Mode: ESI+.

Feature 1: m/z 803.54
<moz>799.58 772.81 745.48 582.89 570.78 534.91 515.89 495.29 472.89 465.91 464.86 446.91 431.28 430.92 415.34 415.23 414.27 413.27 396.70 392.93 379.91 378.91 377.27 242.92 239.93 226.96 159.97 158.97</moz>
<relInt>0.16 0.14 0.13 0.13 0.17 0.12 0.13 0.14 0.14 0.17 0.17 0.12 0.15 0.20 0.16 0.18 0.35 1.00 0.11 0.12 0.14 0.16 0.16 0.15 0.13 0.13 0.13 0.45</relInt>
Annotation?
Best ion formula, uncertain: C48H76NaO8+. Another ion of the same compound would help confirm this. It comes off at 9.3 min.

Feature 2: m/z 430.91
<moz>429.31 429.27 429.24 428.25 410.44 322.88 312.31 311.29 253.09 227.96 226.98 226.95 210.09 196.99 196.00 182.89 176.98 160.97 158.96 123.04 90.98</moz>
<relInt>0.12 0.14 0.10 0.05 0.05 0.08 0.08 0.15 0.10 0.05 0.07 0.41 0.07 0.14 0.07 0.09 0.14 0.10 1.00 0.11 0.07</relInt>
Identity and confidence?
Reads as inorganic or metal-containing ion. A better scan would help confirm this. It comes off at 9.5 min.

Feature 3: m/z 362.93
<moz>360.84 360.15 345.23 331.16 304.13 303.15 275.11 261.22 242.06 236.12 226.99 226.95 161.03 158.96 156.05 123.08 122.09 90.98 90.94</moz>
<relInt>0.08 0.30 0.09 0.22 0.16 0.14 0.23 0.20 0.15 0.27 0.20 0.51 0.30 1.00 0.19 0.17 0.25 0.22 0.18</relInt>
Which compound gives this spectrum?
Reads as inorganic or metal-containing ion. A better scan would help confirm this. It comes off at 10.3 min.

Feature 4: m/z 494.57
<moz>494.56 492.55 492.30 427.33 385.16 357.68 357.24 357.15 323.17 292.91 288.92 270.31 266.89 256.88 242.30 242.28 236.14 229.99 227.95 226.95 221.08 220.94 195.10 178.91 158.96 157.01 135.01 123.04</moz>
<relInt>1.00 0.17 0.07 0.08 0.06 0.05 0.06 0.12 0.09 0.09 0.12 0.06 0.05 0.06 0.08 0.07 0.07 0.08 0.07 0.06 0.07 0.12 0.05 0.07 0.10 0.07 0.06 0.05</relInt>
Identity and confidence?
Best ion formula, uncertain: C34H72N+. It comes off at 10.5 min.

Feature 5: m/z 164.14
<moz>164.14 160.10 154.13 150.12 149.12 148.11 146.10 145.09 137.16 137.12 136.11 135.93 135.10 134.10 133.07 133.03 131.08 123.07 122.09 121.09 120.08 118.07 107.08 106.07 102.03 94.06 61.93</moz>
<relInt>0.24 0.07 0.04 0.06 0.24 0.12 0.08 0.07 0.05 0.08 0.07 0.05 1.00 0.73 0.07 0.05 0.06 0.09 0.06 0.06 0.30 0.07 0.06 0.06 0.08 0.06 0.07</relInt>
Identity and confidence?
Ion C11H18N+, likely [M+H]+ of C11H17N; structure open. A better scan would help confirm this. It comes off at 10.6 min.

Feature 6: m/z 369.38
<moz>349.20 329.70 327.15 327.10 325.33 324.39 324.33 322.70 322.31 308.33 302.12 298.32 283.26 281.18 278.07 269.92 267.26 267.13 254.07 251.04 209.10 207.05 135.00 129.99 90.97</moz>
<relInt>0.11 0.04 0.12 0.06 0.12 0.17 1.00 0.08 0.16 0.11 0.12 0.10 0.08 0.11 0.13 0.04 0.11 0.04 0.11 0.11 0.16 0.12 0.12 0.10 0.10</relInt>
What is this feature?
Best ion formula, uncertain: C23H49N2O+. It comes off at 10.8 min.

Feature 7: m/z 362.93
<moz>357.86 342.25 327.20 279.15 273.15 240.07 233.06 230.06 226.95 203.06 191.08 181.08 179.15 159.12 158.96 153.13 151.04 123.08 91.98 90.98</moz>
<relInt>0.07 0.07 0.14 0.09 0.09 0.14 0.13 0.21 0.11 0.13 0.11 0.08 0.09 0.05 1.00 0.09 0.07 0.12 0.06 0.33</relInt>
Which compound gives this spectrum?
Reads as inorganic or metal-containing ion. A better scan would help confirm this. It comes off at 10.9 min.

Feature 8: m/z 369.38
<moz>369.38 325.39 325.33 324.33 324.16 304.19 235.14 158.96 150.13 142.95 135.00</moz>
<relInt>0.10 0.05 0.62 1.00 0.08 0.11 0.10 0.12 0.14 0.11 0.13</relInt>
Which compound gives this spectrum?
Best ion formula, uncertain: C23H49N2O+. It comes off at 11.3 min.
Ranked candidates for C23H48N2O [M+H]+: Stearamidopropyl dimethylamine, CCCCCCCCCCCCCCCCCC(=O)NCCCN(C)C 0.46; N-[3-(dimethylamino)propyl]-16-methylheptadecanamide, CC(C)CCCCCCCCCCCCCCC(=O)NCCCN(C)C 0.04; something else 0.50

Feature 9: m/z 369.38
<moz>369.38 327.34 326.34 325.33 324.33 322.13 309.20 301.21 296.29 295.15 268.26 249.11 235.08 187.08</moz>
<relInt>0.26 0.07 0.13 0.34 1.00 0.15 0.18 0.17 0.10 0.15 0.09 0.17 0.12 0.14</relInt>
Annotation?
Best ion formula, uncertain: C23H49N2O+. It comes off at 11.7 min.
Ranked candidates for C23H48N2O [M+H]+: Stearamidopropyl dimethylamine, CCCCCCCCCCCCCCCCCC(=O)NCCCN(C)C 0.39; something else 0.61

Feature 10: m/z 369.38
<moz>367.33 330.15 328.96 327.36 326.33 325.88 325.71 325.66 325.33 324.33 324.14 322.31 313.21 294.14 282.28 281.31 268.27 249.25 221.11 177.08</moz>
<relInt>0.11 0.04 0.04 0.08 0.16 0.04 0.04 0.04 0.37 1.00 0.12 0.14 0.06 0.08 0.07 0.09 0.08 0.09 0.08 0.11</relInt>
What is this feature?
Best ion formula, uncertain: C23H49N2O+. It comes off at 12.3 min.
Ranked candidates for C23H48N2O [M+H]+: Stearamidopropyl dimethylamine, CCCCCCCCCCCCCCCCCC(=O)NCCCN(C)C 0.39; N-[3-(dimethylamino)propyl]-16-methylheptadecanamide, CC(C)CCCCCCCCCCCCCCC(=O)NCCCN(C)C 0.04; something else 0.57

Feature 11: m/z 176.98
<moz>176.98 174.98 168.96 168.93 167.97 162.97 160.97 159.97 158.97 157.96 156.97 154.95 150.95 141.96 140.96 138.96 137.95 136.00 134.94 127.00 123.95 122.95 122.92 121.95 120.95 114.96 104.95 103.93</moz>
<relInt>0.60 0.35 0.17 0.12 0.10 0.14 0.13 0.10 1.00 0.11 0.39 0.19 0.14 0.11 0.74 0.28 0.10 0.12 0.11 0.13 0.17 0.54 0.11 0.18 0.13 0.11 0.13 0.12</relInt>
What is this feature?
Reads as inorganic or metal-containing ion. A better scan would help confirm this. It comes off at 14.0 min.

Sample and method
Species: Acropora yongei
Mass spectrometer: maXis
Study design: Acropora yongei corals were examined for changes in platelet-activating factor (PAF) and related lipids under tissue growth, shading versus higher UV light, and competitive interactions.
Material: coral tissue extract
Method: C18 UPLC, positive ESI, maXis Q-TOF
Extract: 70% methanol
Data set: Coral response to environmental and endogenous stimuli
Keywords: coral, bleaching, growth, ontogeny
MassIVE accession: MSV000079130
